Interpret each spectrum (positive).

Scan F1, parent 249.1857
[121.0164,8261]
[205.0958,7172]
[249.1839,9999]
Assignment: Tentative composition C14H26NaO2+. Another ion of the same compound would help confirm this. Observed at 6.7 min.

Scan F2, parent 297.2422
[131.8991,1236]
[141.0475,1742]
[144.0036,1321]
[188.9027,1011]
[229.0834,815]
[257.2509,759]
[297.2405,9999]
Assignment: Tentative composition C16H34NaO3+. Another ion of the same compound would help confirm this. Observed at 6.8 min.

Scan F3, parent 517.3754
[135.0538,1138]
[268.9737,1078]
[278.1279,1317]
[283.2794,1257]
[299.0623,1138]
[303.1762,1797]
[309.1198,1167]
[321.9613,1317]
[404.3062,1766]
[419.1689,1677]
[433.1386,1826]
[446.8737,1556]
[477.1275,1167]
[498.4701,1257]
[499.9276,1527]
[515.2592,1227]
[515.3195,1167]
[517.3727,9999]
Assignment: Tentative composition C26H54NaO8+. Another ion of the same compound would help confirm this. Much of the strong signal is not assigned to this ion. Observed at 6.8 min.

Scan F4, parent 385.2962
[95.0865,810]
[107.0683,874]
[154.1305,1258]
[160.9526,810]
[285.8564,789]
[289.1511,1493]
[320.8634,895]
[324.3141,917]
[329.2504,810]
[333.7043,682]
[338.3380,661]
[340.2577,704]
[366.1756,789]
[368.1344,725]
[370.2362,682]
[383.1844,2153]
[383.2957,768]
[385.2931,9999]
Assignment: Tentative composition C20H42NaO5+. Another ion of the same compound would help confirm this. Observed at 6.8 min.

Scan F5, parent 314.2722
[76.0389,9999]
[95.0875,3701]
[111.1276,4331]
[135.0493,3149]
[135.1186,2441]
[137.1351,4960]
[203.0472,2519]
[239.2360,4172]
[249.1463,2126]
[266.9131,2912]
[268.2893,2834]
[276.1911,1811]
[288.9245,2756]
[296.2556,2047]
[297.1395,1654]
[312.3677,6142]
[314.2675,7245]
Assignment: [M+H]+ of C18H35NO3: N-palmitoylglycine, CCCCCCCCCCCCCCCC(=O)NCC(=O)O, or an isomer much like it. Observed at 6.9 min.

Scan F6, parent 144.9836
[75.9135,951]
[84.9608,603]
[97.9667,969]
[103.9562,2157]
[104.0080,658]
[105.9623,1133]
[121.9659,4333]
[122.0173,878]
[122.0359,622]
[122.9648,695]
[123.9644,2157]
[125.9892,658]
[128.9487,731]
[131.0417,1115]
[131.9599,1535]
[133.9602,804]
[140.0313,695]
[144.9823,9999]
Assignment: Likely inorganic or metal-containing ion. This scan alone may not settle the call. Confidence 0.66. Observed at 6.9 min.

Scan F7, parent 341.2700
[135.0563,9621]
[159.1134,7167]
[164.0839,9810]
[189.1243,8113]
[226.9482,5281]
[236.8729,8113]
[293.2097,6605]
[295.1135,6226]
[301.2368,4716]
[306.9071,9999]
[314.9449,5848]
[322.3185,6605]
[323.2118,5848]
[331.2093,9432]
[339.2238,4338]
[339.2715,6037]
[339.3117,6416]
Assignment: Tentative composition C18H38NaO4+. Another ion of the same compound would help confirm this. Much of the strong signal is not assigned to this ion. Observed at 6.9 min.

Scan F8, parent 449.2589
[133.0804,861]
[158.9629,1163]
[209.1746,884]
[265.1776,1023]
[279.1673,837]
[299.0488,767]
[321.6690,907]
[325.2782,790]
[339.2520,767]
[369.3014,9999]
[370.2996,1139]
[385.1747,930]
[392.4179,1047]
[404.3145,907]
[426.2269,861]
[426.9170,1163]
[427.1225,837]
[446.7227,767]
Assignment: Tentative composition C20H42NaO7S+. This scan alone may not settle the call. Much of the strong signal is not assigned to this ion. Observed at 6.9 min.

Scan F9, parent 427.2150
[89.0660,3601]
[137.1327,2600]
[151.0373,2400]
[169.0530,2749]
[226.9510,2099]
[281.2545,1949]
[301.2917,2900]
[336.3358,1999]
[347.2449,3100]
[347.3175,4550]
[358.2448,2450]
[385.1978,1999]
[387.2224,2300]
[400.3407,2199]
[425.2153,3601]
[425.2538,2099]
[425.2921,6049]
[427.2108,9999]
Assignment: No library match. No confident formula. Neutral losses: HPO3 to 347.2449. Observed at 7.0 min.

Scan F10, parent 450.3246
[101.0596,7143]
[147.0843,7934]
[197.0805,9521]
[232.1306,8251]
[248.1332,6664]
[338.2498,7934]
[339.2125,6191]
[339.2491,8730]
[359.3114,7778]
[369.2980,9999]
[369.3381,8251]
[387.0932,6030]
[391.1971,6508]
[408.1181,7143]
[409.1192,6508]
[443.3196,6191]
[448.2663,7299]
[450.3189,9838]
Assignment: Tentative composition C26H44NO5+. Much of the strong signal is not assigned to this ion. Observed at 7.0 min.

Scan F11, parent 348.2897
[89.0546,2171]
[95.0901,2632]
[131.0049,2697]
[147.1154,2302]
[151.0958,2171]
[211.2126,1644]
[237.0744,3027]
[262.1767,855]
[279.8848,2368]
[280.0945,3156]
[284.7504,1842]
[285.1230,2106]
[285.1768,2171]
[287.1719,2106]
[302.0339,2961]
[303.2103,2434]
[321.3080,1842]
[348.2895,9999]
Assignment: Tentative composition C20H39NNaO2+. Another ion of the same compound would help confirm this. Much of the strong signal is not assigned to this ion. Observed at 7.1 min.

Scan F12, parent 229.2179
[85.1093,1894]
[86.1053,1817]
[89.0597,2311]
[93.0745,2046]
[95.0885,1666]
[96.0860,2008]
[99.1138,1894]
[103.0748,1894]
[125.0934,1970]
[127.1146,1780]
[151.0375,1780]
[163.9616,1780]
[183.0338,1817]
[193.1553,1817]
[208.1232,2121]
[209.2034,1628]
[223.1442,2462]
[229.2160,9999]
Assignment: Tentative composition C14H29O2+. Much of the strong signal is not assigned to this ion. Observed at 7.1 min.

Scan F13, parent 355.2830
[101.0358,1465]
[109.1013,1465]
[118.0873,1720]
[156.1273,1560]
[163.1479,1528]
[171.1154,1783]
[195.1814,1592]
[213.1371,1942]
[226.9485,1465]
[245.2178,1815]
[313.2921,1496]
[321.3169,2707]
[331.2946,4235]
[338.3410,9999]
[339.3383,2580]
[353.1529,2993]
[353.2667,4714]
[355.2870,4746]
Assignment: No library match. No confident formula. Observed at 7.2 min.

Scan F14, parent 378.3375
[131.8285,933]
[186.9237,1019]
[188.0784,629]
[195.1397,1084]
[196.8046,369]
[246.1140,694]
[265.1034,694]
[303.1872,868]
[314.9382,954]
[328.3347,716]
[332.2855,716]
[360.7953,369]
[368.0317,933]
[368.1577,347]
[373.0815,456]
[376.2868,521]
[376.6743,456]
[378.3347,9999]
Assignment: Tentative composition C22H45NNaO2+. Another ion of the same compound would help confirm this. Observed at 7.2 min.

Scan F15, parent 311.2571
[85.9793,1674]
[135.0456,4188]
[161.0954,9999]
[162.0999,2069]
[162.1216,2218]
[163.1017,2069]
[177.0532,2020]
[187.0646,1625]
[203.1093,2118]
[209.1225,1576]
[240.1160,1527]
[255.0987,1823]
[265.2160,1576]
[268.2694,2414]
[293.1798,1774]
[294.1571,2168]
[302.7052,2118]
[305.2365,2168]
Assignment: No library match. No confident formula. Observed at 7.2 min.

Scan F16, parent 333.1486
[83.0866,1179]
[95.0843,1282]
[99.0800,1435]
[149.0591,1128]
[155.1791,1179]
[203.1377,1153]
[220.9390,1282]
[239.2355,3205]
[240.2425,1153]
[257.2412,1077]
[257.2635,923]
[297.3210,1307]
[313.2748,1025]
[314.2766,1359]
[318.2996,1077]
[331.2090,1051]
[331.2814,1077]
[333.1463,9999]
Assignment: The ion is C20H22NaO3+. Another ion of the same compound would help confirm this. Much of the strong signal is not assigned to this ion. Observed at 7.3 min.

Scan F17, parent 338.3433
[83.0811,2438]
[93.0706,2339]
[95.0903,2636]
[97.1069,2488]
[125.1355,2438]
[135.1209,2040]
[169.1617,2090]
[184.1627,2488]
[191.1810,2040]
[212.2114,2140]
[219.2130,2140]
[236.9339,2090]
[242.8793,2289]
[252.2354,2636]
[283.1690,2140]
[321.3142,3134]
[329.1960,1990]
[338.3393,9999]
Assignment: Tentative composition C22H44NO+. This scan alone may not settle the call. Much of the strong signal is not assigned to this ion. Observed at 7.3 min.

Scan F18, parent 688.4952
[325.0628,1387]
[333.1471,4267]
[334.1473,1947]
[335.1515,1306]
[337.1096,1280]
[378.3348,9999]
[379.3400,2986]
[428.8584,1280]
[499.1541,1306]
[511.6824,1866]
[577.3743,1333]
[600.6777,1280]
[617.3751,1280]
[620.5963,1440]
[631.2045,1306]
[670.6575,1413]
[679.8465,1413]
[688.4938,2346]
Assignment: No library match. Tentative formulas, best first: C35H72NNaO8P+ (56% of fragment height). Observed at 7.3 min.

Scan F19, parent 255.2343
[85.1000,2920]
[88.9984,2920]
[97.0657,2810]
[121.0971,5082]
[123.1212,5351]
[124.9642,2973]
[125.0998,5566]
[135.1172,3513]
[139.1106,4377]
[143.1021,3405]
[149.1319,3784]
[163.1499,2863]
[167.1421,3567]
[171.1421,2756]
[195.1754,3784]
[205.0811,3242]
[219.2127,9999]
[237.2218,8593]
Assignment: The ion is C16H31O2+. Much of the strong signal is not assigned to this ion. Observed at 7.3 min.

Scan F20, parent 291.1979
[82.9923,579]
[104.1154,383]
[118.0433,392]
[123.8706,553]
[133.0636,2335] C9H9O+ (C9H18O2 lost)
[133.0803,365]
[153.8835,365]
[161.0596,9999] C10H9O2+ (C8H18O lost)
[161.1064,437]
[162.0627,2023]
[168.9754,561]
[178.0633,356]
[179.0695,7851] C10H11O3+ (C8H16 lost)
[180.0696,1390]
[222.1497,499]
[223.0221,356]
[289.1538,428]
[289.2996,472]
Assignment: [M+H]+ of C18H26O3; best candidate, uncertain: Octinoxate, CCCCC(CC)COC(=O)C=Cc1ccc(OC)cc1. Likely class: Cinnamic acids and derivatives. This scan alone may not settle the call. Confidence 0.51. Observed at 7.3 min.
Candidates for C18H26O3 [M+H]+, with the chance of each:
Octinoxate, CCCCC(CC)COC(=O)C=Cc1ccc(OC)cc1 51%
octyl 3-(4-methoxyphenyl)prop-2-enoate, CCCCCCCCOC(=O)C=Cc1ccc(OC)cc1 18%
2-ethylhexyl (E)-3-[4-(hydroxymethyl)phenyl]prop-2-enoate, CCCCC(CC)COC(=O)C=Cc1ccc(CO)cc1 6%
not listed 25%

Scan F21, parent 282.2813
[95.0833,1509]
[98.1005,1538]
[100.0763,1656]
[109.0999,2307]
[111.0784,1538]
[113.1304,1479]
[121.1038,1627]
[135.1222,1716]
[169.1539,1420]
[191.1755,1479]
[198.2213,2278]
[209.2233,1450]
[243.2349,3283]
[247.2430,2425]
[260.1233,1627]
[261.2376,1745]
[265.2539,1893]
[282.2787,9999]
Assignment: Tentative composition C18H36NO+. Much of the strong signal is not assigned to this ion. Observed at 7.3 min.

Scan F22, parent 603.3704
[89.0643,588]
[101.8811,453]
[115.0722,505]
[184.2007,536]
[243.0872,485] C11H15O6+
[250.1750,474]
[300.9641,546]
[312.3490,464]
[313.1784,9999]
[314.1806,2412]
[321.2447,464]
[331.1862,1257] C18H28NaO4+
[332.2039,474]
[337.1902,711]
[352.2143,526]
[403.1436,464]
[568.3163,453]
[577.6950,526]
Assignment: Tentative composition C36H52NaO6+. Confidence 0.58. Observed at 7.4 min.

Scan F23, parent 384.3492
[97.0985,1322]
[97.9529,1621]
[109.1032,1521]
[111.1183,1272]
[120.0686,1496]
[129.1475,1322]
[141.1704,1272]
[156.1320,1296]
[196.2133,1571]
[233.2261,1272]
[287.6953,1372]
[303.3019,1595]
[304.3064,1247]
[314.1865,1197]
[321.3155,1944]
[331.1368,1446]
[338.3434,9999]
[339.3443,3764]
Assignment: Tentative composition C23H46NO3+. Much of the strong signal is not assigned to this ion. Observed at 7.4 min.

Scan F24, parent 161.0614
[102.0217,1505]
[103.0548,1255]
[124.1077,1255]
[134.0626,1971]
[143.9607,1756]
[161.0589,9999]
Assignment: Tentative composition C10H9O2+. This scan alone may not settle the call. Observed at 7.4 min.

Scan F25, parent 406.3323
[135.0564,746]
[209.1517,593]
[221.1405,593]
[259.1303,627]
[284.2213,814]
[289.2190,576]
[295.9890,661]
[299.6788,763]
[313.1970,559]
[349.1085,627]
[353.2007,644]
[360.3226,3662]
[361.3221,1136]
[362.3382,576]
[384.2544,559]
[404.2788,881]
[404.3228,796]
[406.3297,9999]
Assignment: The ion is C23H45NNaO3+. Another ion of the same compound would help confirm this. Observed at 7.4 min.

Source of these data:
Source: Homo sapiens
Instrument: maXis
Sample: extract: ethanol-water (1:1); clinical group: healthy; material: hand skin swab; method: C18 reverse phase, ESI positive, maXis
Dataset: Trace detection of skin molecules on objects Volunteers 1-11 MS/MS Data
